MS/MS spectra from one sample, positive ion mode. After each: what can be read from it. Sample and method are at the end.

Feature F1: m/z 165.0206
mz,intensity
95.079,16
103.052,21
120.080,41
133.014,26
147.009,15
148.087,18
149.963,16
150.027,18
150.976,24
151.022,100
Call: Mass differences fit H2O to 147.009. No confident formula. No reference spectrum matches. RT 3.6 min.

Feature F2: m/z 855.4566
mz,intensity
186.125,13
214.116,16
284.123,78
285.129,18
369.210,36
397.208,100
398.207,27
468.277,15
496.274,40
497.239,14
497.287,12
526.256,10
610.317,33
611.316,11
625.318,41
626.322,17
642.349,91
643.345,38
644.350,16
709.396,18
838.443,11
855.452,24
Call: Tentative composition C37H63N10O13+. RT 3.8 min.
Peak assignments: 284.123 C12H18N3O5+; 709.396 C31H53N10O9+; 855.452 C37H63N10O13+ (precursor)

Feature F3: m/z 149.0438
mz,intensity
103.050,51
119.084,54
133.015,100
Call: Tentative composition C5H9O5+. This scan alone may not settle the call. Some main peaks are unassigned, so the spectrum may be mixed. RT 3.9 min.

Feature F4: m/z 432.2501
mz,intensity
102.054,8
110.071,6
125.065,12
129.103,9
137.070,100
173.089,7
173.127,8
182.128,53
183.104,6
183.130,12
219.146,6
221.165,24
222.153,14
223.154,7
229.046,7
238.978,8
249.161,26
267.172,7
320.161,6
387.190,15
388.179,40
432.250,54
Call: Low-mass fragments fit 110.071 C5H8N3+, 102.054 C4H8NO2+. No confident formula. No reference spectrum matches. RT 3.9 min.

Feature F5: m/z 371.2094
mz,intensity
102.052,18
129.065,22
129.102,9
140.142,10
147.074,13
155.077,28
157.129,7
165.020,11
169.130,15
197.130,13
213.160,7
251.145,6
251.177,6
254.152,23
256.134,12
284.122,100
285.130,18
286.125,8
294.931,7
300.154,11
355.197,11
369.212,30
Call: Low-mass fragments fit 140.142 C9H18N+, 129.065 C5H9N2O2+. No confident formula. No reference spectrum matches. RT 4.0 min.

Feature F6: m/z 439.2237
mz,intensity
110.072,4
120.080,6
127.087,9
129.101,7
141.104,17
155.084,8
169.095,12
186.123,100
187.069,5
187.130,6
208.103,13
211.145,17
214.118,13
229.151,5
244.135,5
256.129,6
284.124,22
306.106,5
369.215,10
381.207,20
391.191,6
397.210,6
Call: Low-mass fragments fit 127.087 C6H11N2O+, 120.080 C8H10N+. No confident formula. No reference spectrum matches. RT 4.1 min.

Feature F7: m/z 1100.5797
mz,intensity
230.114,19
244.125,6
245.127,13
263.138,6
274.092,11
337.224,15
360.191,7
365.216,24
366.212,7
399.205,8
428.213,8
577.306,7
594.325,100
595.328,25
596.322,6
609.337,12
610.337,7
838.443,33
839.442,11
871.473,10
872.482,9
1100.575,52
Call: Ion formula C55H78N11O13+; adduct and structure open. RT 4.9 min.
Peak assignments: 263.138 C14H19N2O3+; 1100.575 C55H78N11O13+ (precursor)

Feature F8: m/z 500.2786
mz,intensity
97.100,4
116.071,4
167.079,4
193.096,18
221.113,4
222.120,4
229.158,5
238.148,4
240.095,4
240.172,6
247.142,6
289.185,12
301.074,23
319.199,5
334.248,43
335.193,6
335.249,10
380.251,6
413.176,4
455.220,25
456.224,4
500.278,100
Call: Mass differences fit C2H7N to 455.220. Low-mass fragments fit 116.071 C5H10NO2+. No confident formula. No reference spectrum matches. RT 5.1 min.

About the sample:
MS platform: maXis
Study design: Cutibacterium acnes and Staphylococcus aureus were grown alone and together in BHI liquid medium under anaerobic conditions for 3-5 days. Culture supernatants were extracted with XAD16 resin to compare the metabolites of monocultures and cocultures. Medium blanks, solvent blanks and a standard mix were also run.
This injection: method: C18 reversed phase, ESI positive, maXis Q-TOF; run type: blank
Dataset: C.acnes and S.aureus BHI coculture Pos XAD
